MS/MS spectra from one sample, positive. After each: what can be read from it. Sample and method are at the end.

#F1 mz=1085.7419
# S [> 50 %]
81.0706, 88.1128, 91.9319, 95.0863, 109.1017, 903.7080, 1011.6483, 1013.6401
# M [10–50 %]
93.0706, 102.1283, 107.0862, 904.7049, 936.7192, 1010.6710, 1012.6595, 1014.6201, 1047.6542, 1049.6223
Small ions: 109.1017 C8H13+, 107.0862 C8H11+, 102.1283 C6H16N+, 95.0863 C7H11+, 93.0706 C7H9+, 88.1128 C5H14N+, 81.0706 C6H9+. No formula scored well. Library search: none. Observed at 14.7 min.

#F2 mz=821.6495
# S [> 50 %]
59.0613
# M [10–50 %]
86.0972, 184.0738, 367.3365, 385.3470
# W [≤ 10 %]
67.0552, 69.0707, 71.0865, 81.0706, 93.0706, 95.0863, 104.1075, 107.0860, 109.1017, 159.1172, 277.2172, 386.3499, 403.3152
Small ions: 109.1017 C8H13+, 104.1075 C5H14NO+, 95.0863 C7H11+, 86.0972 C5H12N+, 81.0706 C6H9+, 59.0613 C2H7N2+. No formula scored well. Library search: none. Observed at 14.7 min.

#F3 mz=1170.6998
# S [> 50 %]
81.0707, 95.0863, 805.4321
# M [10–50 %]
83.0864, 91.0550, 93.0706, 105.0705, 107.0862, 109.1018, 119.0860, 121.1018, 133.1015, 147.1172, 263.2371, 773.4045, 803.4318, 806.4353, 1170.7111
Small ions: 147.1172 C11H15+, 133.1015 C10H13+, 121.1018 C9H13+, 119.0860 C9H11+, 109.1018 C8H13+, 107.0862 C8H11+, 105.0705 C8H9+, 95.0863 C7H11+, 93.0706 C7H9+, 91.0550 C7H7+, 83.0864 C6H11+, 81.0707 C6H9+. No formula scored well. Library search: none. Observed at 14.6 min.

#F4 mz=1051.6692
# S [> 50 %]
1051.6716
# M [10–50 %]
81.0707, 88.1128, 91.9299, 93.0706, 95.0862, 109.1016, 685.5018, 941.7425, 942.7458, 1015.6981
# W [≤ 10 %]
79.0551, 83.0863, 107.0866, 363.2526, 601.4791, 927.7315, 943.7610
Mass differences fit HCl to 1015.6981. Small ions: 109.1016 C8H13+, 107.0866 C8H11+, 95.0862 C7H11+, 93.0706 C7H9+, 88.1128 C5H14N+, 83.0863 C6H11+, 81.0707 C6H9+, 79.0551 C6H7+. No formula scored well. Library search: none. Observed at 14.7 min.

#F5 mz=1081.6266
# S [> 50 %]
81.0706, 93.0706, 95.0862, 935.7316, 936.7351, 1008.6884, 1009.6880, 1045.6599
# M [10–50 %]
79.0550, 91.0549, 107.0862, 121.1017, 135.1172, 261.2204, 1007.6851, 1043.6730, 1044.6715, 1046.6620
Mass differences fit HCl to 1045.6599. Small ions: 135.1172 C10H15+, 121.1017 C9H13+, 107.0862 C8H11+, 95.0862 C7H11+, 93.0706 C7H9+, 91.0549 C7H7+, 81.0706 C6H9+, 79.0550 C6H7+. No formula scored well. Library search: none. Observed at 14.7 min.

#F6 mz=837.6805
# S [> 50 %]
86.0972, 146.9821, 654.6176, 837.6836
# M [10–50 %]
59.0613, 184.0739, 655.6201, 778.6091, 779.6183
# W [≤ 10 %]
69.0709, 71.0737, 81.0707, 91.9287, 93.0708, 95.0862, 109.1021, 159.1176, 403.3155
C47H95N2NaO6P+; most likely C47H95N2O6P as [M+Na]+. No structure assigned. Observed at 14.7 min.
Peak formulas, by exact mass: 837.6836 C47H95N2NaO6P+ precursor; 778.6091 C44H86NNaO6P+ loss of C3H9N; 159.1176 C12H15+; 109.1021 C8H13+; 95.0862 C7H11+; 93.0708 C7H9+; 86.0972 C5H12N+; 81.0707 C6H9+; 69.0709 C5H9+; 59.0613 C2H7N2+

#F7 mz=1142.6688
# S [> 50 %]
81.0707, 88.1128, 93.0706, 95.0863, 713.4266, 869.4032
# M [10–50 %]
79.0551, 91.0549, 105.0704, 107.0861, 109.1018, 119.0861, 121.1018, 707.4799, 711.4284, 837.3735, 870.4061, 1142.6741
Small ions: 121.1018 C9H13+, 119.0861 C9H11+, 109.1018 C8H13+, 107.0861 C8H11+, 105.0704 C8H9+, 95.0863 C7H11+, 93.0706 C7H9+, 91.0549 C7H7+, 88.1128 C5H14N+, 81.0707 C6H9+, 79.0551 C6H7+. No formula scored well. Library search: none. Observed at 14.6 min.

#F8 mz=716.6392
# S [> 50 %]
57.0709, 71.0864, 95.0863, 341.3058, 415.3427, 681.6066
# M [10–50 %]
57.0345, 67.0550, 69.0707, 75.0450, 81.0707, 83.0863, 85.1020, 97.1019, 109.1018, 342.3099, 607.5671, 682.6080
[M+NH4]+ of C42H82O7; a weak lead is CCCCCCCCCCCCCCCCCC(=O)OCC(O)COCC(CO)OC(=O)CCCCCCCCCCCCCCCCC or something close to it. Likely class: Glycerolipids. Observed at 14.6 min.
Candidates for C42H82O7 [M+NH4]+, with the chance of each: CCCCCCCCCCCCCCCCCC(=O)OCC(O)COCC(O)COC(=O)CCCCCCCCCCCCCCCCC: 9%; CCCCCCCCCCCCCCCCCC(=O)OCC(COCC(O)CO)OC(=O)CCCCCCCCCCCCCCCCC: 7%; CCCCCCCCCCCCCCCCCC(=O)OCC(O)COCC(CO)OC(=O)CCCCCCCCCCCCCCCCC: 5%; CCCCCCCCCCCCCCCCCC(=O)OC(CO)COCC(CO)OC(=O)CCCCCCCCCCCCCCCCC: 3%; other: 76%
Peak formulas, by exact mass: 681.6066 C42H81O6+ loss of H2O + NH3; 607.5671 C39H75O4+; 415.3427 C24H47O5+; 341.3058 C21H41O3+; 109.1018 C8H13+; 97.1019 C7H13+; 95.0863 C7H11+; 85.1020 C6H13+; 83.0863 C6H11+; 81.0707 C6H9+; 75.0450 C3H7O2+; 71.0864 C5H11+; 69.0707 C5H9+; 67.0550 C5H7+; 57.0709 C4H9+; 57.0345 C3H5O+

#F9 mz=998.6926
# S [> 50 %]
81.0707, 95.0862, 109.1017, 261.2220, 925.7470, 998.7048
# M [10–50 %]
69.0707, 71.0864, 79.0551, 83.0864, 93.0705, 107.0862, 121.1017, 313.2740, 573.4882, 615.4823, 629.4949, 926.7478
Small ions: 121.1017 C9H13+, 109.1017 C8H13+, 107.0862 C8H11+, 95.0862 C7H11+, 93.0705 C7H9+, 83.0864 C6H11+, 81.0707 C6H9+, 79.0551 C6H7+, 71.0864 C5H11+, 69.0707 C5H9+. No formula scored well. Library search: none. Observed at 14.7 min.

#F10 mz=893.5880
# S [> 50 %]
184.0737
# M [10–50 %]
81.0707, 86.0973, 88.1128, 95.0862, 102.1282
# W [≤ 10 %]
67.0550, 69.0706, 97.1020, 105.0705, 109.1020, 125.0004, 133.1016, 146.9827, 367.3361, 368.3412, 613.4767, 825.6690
Small ions: 102.1282 C6H16N+, 95.0862 C7H11+, 88.1128 C5H14N+, 86.0973 C5H12N+, 81.0707 C6H9+. No formula scored well. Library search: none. Observed at 14.7 min.

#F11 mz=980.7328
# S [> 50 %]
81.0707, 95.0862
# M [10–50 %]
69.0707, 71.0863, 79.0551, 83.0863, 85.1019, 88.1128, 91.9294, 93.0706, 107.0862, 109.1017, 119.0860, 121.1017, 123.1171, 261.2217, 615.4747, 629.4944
Small ions: 123.1171 C9H15+, 121.1017 C9H13+, 119.0860 C9H11+, 109.1017 C8H13+, 107.0862 C8H11+, 95.0862 C7H11+, 93.0706 C7H9+, 88.1128 C5H14N+, 85.1019 C6H13+, 83.0863 C6H11+, 81.0707 C6H9+, 79.0551 C6H7+, 71.0863 C5H11+, 69.0707 C5H9+. No formula scored well. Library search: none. Observed at 14.7 min.

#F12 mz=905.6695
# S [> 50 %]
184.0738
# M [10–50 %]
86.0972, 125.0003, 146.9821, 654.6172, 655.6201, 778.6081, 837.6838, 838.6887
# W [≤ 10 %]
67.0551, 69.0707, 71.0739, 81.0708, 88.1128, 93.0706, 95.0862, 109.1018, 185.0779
Small ions: 95.0862 C7H11+, 88.1128 C5H14N+, 86.0972 C5H12N+, 81.0708 C6H9+, 67.0551 C5H7+. No formula scored well. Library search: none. Observed at 14.7 min.

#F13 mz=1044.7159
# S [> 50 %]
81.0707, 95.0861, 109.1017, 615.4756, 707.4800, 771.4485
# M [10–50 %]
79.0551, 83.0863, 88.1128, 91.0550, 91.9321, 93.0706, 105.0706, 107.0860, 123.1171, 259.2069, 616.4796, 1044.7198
Small ions: 123.1171 C9H15+, 109.1017 C8H13+, 107.0860 C8H11+, 105.0706 C8H9+, 95.0861 C7H11+, 93.0706 C7H9+, 91.0550 C7H7+, 88.1128 C5H14N+, 83.0863 C6H11+, 81.0707 C6H9+, 79.0551 C6H7+. No formula scored well. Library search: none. Observed at 14.8 min.

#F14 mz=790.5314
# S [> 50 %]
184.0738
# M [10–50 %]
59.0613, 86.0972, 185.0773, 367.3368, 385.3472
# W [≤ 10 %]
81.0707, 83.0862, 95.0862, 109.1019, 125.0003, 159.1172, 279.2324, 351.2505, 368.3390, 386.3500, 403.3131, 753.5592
Best ion formula, uncertain: C41H77NO11P+. Observed at 14.7 min.
Candidates for C41H77NO11P [M+H]+, with the chance of each: CCCCCCCCCCCCCCC(=O)OCC(COP(=O)(O)OCC[N+](C)(C)C)OC(=O)CC=CCC1C(O)CC(O)C1C=CC(O)CCCCC: 10%; CCCCCCCCCCCCCCC(=O)OC(COC(=O)CC=CCC1C(O)CC(O)C1C=CC(O)CCCCC)COP(=O)(O)OCC[N+](C)(C)C: 8%; CCCCCCCCCCCCCCCC(=O)OCC(COP(=O)(O)OCC[N+](C)(C)C)OC(=O)CCCCCCCC(C=CC=O)OC1CCCCO1: 5%; other: 77%
Peak formulas, by exact mass: 385.3472 C27H45O+; 367.3368 C27H43+; 279.2324 C18H31O2+; 159.1172 C12H15+; 125.0003 C2H6O4P+; 109.1019 C8H13+; 95.0862 C7H11+; 86.0972 C5H12N+; 83.0862 C6H11+; 81.0707 C6H9+

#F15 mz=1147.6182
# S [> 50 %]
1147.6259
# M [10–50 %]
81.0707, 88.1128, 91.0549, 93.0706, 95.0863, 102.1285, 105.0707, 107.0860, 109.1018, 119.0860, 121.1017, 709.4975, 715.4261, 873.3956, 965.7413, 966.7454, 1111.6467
Mass differences fit HCl to 1111.6467. Small ions: 121.1017 C9H13+, 119.0860 C9H11+, 109.1018 C8H13+, 107.0860 C8H11+, 105.0707 C8H9+, 102.1285 C6H16N+, 95.0863 C7H11+, 93.0706 C7H9+, 91.0549 C7H7+, 88.1128 C5H14N+, 81.0707 C6H9+. No formula scored well. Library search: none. Observed at 14.7 min.

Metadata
Sample origin: Homo sapiens
Acquired on: Q-Exactive
Preparation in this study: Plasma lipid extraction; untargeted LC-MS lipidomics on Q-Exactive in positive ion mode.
Method: positive mode LC-MS, Q-Exactive
Clinical group: early-stage lung cancer
Material: plasma
Project: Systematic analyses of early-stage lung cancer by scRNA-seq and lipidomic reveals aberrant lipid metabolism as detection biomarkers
